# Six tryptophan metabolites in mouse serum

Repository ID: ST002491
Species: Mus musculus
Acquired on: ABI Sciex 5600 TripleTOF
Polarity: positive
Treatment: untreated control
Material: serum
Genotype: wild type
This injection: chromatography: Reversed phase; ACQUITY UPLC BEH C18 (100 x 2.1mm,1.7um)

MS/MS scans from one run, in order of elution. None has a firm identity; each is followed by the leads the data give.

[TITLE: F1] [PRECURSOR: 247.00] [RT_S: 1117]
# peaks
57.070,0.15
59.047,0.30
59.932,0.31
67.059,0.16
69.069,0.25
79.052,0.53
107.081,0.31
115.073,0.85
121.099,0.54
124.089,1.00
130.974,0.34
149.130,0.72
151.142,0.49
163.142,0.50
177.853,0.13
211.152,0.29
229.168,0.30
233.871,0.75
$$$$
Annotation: Reads as inorganic or metal-containing ion. A better scan would help confirm this.

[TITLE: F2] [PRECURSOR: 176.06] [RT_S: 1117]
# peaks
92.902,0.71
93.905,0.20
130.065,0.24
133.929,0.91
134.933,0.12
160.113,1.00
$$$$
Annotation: Reads as inorganic or metal-containing ion. A better scan would help confirm this.

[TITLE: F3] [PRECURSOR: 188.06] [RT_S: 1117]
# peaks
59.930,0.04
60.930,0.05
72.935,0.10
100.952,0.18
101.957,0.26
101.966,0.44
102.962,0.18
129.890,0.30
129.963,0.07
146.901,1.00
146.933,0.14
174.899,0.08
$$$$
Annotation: Reads as inorganic or metal-containing ion. A better scan would help confirm this.
